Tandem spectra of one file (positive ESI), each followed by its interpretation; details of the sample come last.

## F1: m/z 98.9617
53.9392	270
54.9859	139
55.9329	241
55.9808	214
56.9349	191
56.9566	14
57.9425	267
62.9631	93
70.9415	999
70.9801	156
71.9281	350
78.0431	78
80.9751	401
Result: Likely inorganic or metal-containing ion.

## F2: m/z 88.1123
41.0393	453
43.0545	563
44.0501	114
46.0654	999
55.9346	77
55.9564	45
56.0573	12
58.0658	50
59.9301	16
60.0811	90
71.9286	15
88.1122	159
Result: Likely formula C5H13N ([M+H]+, ion C5H14N+). Class: Organonitrogen compounds.
Structure candidates for C5H13N [M+H]+, most likely first: N-ethylpropan-1-amine, CCCNCC: 16% | N,N-dimethylpropan-1-amine, CCCN(C)C: 8% | N-ethylpropan-2-amine, CCNC(C)C: 4% | methanidyl-methyl-propan-2-ylazanium, [CH2-][NH+](C)C(C)C: 3% | other: 69%
Annotated peaks: 41.0393 = C3H5+ (C2H9N lost) | 43.0545 = C3H7+ (C2H7N lost) | 44.0501 = C2H6N+ (C3H8 lost) | 46.0654 = C2H8N+ (C3H6 lost) | 58.0658 = C3H8N+ (C2H6 lost) | 60.0811 = C3H10N+ (C2H4 lost) | 88.1122 = C5H14N+ (precursor)

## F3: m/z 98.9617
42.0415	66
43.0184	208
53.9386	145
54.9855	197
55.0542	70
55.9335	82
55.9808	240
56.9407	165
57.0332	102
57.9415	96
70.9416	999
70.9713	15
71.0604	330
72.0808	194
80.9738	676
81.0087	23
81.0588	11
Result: Likely inorganic or metal-containing ion.

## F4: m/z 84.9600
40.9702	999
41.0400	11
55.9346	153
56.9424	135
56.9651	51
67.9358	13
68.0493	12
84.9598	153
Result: Likely inorganic or metal-containing ion.

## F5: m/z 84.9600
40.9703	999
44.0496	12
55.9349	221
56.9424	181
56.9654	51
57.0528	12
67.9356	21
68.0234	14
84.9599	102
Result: Likely inorganic or metal-containing ion.

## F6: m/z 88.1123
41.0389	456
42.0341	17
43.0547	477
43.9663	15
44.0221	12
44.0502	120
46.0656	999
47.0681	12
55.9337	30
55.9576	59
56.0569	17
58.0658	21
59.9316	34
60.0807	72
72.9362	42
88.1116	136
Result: Likely formula C5H13N ([M+H]+, ion C5H14N+). Class: Organonitrogen compounds.
Structure candidates for C5H13N [M+H]+, most likely first: N-ethylpropan-1-amine, CCCNCC: 16% | N,N-dimethylpropan-1-amine, CCCN(C)C: 8% | N-ethylpropan-2-amine, CCNC(C)C: 4% | methanidyl-methyl-propan-2-ylazanium, [CH2-][NH+](C)C(C)C: 3% | other: 69%
Annotated peaks: 41.0389 = C3H5+ (C2H9N lost) | 43.0547 = C3H7+ (C2H7N lost) | 44.0502 = C2H6N+ (C3H8 lost) | 46.0656 = C2H8N+ (C3H6 lost) | 60.0807 = C3H10N+ (C2H4 lost) | 88.1116 = C5H14N+ (precursor)

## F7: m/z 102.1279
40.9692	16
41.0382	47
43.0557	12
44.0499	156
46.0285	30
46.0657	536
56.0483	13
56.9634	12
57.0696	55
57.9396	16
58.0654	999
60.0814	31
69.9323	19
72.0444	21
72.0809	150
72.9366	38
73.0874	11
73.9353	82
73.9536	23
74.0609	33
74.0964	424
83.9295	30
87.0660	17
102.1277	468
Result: [M+H]+ of C6H15N, probably Triethylamine, CCN(CC)CC. Class: Organonitrogen compounds.
Structure candidates for C6H15N [M+H]+, most likely first: Triethylamine, CCN(CC)CC: 80% | other: 20%
Annotated peaks: 41.0382 = C3H5+ (C3H11N lost) | 44.0499 = C2H6N+ (C4H10 lost) | 46.0657 = C2H8N+ (C4H8 lost) | 57.0696 = C4H9+ (C2H7N lost) | 58.0654 = C3H8N+ (C3H8 lost) | 72.0809 = C4H10N+ (C2H6 lost) | 74.0964 = C4H12N+ (C2H4 lost) | 102.1277 = C6H16N+ (precursor)

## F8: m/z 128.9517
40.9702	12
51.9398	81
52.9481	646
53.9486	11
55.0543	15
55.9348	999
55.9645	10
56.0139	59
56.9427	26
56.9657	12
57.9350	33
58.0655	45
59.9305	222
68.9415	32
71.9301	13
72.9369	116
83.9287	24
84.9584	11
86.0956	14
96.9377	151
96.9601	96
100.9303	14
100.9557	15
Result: Likely inorganic or metal-containing ion.

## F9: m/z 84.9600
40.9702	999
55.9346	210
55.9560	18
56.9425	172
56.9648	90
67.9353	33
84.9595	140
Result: Likely inorganic or metal-containing ion.

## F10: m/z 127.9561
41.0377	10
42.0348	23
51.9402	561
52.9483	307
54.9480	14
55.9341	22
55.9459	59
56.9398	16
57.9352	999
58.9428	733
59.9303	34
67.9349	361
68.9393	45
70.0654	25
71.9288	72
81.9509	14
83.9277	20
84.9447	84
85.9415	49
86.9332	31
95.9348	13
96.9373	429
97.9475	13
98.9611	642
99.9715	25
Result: Likely inorganic or metal-containing ion.

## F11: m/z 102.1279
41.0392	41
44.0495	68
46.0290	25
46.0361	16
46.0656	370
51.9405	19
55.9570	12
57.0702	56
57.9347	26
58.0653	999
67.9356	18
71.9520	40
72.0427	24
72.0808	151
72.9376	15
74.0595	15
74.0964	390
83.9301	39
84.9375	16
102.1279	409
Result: [M+H]+ of C6H15N, probably Triethylamine, CCN(CC)CC. Class: Organonitrogen compounds.
Structure candidates for C6H15N [M+H]+, most likely first: Triethylamine, CCN(CC)CC: 80% | other: 20%
Annotated peaks: 41.0392 = C3H5+ (C3H11N lost) | 44.0495 = C2H6N+ (C4H10 lost) | 46.0656 = C2H8N+ (C4H8 lost) | 57.0702 = C4H9+ (C2H7N lost) | 58.0653 = C3H8N+ (C3H8 lost) | 72.0808 = C4H10N+ (C2H6 lost) | 74.0964 = C4H12N+ (C2H4 lost) | 102.1279 = C6H16N+ (precursor)

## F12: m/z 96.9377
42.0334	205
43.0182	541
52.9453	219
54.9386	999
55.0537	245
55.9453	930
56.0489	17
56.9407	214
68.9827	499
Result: Likely inorganic or metal-containing ion.

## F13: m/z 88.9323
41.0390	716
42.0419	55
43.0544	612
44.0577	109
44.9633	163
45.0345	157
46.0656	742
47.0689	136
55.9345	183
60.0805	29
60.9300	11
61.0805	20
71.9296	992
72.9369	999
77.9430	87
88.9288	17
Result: Likely iron adduct ion: FeHO2+.

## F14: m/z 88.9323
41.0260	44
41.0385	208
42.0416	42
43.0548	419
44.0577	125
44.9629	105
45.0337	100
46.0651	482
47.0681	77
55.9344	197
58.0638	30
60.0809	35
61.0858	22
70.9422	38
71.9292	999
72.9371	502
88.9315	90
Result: Likely iron adduct ion: FeHO2+.

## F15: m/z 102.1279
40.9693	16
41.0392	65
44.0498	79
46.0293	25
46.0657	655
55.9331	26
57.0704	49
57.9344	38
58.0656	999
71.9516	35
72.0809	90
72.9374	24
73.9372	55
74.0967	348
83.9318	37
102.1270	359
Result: [M+H]+ of C6H15N, probably Triethylamine, CCN(CC)CC. Class: Organonitrogen compounds.
Structure candidates for C6H15N [M+H]+, most likely first: Triethylamine, CCN(CC)CC: 80% | other: 20%
Annotated peaks: 41.0392 = C3H5+ (C3H11N lost) | 44.0498 = C2H6N+ (C4H10 lost) | 46.0657 = C2H8N+ (C4H8 lost) | 57.0704 = C4H9+ (C2H7N lost) | 58.0656 = C3H8N+ (C3H8 lost) | 72.0809 = C4H10N+ (C2H6 lost) | 74.0967 = C4H12N+ (C2H4 lost) | 102.1270 = C6H16N+ (precursor)

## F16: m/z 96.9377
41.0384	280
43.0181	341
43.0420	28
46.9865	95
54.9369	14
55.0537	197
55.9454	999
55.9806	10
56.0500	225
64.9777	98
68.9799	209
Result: Likely inorganic or metal-containing ion. A better scan would help confirm this.

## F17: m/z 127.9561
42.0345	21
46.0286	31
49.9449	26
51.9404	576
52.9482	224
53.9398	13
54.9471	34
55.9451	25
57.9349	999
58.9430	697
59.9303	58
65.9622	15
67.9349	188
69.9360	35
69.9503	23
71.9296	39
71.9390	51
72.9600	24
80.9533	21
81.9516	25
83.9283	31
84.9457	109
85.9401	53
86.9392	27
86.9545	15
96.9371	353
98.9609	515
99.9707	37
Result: Likely inorganic or metal-containing ion.

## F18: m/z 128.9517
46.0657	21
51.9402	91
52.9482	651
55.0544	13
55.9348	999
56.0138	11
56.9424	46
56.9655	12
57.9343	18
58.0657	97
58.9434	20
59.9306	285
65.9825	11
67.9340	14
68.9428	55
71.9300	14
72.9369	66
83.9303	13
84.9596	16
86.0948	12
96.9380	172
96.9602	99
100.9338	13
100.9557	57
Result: Likely inorganic or metal-containing ion.

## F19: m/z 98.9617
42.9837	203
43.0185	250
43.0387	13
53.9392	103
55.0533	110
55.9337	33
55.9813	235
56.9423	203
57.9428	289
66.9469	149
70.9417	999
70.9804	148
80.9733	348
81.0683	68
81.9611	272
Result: Likely inorganic or metal-containing ion.

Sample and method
Source: Homo sapiens
Instrument: 6545 Q-TOF LC/MS
Dose: 15 uL injection
Data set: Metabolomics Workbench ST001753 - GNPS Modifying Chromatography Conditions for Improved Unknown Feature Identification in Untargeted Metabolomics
Tags: GNPS
MassIVE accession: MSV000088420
